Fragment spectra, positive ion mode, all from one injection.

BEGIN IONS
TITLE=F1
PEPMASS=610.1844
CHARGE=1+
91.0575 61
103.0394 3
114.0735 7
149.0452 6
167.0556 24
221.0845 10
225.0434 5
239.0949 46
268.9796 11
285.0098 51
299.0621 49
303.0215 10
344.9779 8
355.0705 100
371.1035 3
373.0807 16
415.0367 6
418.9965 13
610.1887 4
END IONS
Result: Reads as siloxane background ion. Estimated probability 0.95. Eluted at 735 s.

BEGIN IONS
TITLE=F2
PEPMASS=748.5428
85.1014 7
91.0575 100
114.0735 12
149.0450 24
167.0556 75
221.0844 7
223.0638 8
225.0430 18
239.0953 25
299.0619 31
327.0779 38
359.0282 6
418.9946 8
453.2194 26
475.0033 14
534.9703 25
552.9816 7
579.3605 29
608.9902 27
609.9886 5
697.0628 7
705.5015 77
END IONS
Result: Fragments with one fitting formula: 149.0450 C5H9O5+, 85.1014 C6H13+. No formula scored well. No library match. Eluted at 724 s.

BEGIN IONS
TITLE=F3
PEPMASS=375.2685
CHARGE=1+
91.0541 1 C7H7+
95.0856 2 C7H11+
105.0699 1 C8H9+
111.1169 4 C8H15+
157.1022 1 C12H13+
181.1012 2 C14H13+
193.1004 1 C15H13+
195.1167 2 C15H15+
205.1019 2 C16H13+
209.1317 1 C16H17+
219.1179 1 C17H15+
221.1336 4 C17H17+
231.1169 1 C18H15+
235.1500 1
245.1327 1 C19H17+
247.1492 5 C19H19+
248.1181 1
249.1277 10 C18H17O+
263.1436 3 C19H19O+
264.1511 16 C19H20O+•
265.1582 5 C19H21O+
375.2689 100 C27H35O+ (precursor)
END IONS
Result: Ion formula probably C27H35O+. Estimated probability 0.79. Eluted at 733 s.

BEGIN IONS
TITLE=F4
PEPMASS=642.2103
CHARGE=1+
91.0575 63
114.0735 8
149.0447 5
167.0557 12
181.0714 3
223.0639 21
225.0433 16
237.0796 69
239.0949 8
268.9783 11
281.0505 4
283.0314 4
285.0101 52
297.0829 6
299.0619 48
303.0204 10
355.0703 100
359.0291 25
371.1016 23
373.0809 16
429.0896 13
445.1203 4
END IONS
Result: Reads as siloxane background ion. Estimated probability 0.95. Eluted at 745 s.

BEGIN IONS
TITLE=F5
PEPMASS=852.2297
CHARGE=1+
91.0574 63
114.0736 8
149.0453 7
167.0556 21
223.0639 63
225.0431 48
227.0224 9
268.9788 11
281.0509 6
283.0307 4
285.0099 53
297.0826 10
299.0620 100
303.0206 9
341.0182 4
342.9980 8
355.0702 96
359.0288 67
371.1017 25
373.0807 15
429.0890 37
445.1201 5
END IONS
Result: Reads as siloxane background ion. Estimated probability 0.95. Eluted at 722 s.

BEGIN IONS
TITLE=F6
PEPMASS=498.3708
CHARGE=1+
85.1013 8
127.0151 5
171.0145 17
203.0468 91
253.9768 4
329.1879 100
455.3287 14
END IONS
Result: Fragments with one fitting formula: 85.1013 C6H13+. Formula candidates: C28H53NO4P+ 0.33. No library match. Eluted at 739 s.

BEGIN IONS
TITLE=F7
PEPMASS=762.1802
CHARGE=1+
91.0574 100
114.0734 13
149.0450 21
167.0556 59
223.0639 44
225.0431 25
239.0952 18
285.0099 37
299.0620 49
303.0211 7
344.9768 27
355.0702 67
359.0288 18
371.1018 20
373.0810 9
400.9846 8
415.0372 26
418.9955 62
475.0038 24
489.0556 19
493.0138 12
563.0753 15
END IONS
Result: Reads as siloxane background ion. Estimated probability 0.95. Eluted at 726 s.

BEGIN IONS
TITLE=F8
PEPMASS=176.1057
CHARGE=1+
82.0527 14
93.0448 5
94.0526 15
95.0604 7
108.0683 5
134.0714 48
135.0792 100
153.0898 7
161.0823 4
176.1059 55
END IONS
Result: Fragments with one fitting formula: 134.0714 C7H8N3+. No formula scored well. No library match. Eluted at 739 s.

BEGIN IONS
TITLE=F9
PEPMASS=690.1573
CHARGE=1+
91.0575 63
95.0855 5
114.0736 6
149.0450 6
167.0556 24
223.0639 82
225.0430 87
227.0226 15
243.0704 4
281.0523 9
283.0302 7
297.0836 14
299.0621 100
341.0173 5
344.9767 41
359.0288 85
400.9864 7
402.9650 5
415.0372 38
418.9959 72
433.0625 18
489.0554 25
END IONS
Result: Reads as siloxane background ion. Estimated probability 0.95. Eluted at 732 s.

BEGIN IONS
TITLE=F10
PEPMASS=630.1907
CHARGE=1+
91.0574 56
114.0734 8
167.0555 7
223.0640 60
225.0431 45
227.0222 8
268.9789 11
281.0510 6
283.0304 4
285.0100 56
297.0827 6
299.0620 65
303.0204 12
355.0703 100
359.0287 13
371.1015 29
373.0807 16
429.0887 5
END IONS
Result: Reads as siloxane background ion. Estimated probability 0.95. Eluted at 728 s.

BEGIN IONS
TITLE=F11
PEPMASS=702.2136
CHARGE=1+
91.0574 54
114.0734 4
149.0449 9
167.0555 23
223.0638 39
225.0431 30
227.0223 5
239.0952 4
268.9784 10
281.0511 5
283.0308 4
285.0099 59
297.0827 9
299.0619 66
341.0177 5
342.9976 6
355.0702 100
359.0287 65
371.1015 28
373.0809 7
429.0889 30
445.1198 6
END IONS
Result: Reads as siloxane background ion. Estimated probability 0.95. Eluted at 721 s.

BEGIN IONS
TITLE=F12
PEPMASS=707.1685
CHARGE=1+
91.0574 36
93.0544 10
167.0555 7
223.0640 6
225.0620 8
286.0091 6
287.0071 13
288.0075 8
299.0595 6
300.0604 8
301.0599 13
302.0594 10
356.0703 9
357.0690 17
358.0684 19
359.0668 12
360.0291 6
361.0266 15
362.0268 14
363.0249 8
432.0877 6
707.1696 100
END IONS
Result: Fragments with one fitting formula: 93.0544 C3H9O3+. Formula candidates: C30H35N4O12S2+ 0.08. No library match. Eluted at 721 s.

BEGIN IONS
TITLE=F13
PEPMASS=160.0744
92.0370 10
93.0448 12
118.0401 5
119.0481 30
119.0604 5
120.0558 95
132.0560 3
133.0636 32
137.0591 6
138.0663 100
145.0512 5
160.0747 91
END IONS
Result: Precursor loses HCN to 133.0636. Fragments with one fitting formula: 120.0558 C6H6N3+, 118.0401 C6H4N3+, 93.0448 C5H5N2+. No formula scored well. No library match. Eluted at 744 s.

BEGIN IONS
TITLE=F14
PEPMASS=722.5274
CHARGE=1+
85.1013 14 C6H13+
327.0786 64 C18H16O4P+
453.2195 31 C27H34O4P+
579.3602 46 C36H52O4P+
705.5013 100 C45H70O4P+ (NH3 lost)
END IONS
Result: Ion formula probably C45H73NO4P+. Estimated probability 0.51. Eluted at 735 s.
Candidates for C45H69O4P [M+NH4]+, with the chance of each: tris(4-nonylphenyl) phosphate, CCCCCCCCCc1ccc(OP(=O)(Oc2ccc(CCCCCCCCC)cc2)Oc2ccc(CCCCCCCCC)cc2)cc1 0.20; tris(2-nonylphenyl) phosphate, CCCCCCCCCc1ccccc1OP(=O)(Oc1ccccc1CCCCCCCCC)Oc1ccccc1CCCCCCCCC 0.05; (3-nonylphenyl) bis(4-nonylphenyl) phosphate, CCCCCCCCCc1ccc(OP(=O)(Oc2ccc(CCCCCCCCC)cc2)Oc2cccc(CCCCCCCCC)c2)cc1 0.03; CC(C)CCCCCCc1ccc(OP(=O)(Oc2ccc(CCCCCCC(C)C)cc2)Oc2ccc(CCCCCCC(C)C)cc2)cc1 (in silico) 0.03; not listed 0.69

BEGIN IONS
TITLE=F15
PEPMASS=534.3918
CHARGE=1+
81.0702 26 C6H9+
83.0860 10 C6H11+
93.0700 11 C7H9+
95.0857 23 C7H11+
105.0700 7 C8H9+
107.0856 13 C8H11+
109.1014 15 C8H13+
119.0861 8 C9H11+
121.1013 19 C9H13+
133.1012 12 C10H13+
135.1171 12 C10H15+
147.1166 8 C11H15+
149.1327 9 C11H17+
245.1745 8 C13H25O4+
371.3331 9
381.3145 15
389.3420 14 C26H45O2+
399.3257 44
417.3369 100
431.3511 28
449.3621 38
453.3112 28
END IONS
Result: Ion formula probably C29H57ClNO5+. Estimated probability 0.75. Eluted at 730 s.

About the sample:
Source given for the study: environmental samples
Mass spectrometer: Q Exactive
Preparation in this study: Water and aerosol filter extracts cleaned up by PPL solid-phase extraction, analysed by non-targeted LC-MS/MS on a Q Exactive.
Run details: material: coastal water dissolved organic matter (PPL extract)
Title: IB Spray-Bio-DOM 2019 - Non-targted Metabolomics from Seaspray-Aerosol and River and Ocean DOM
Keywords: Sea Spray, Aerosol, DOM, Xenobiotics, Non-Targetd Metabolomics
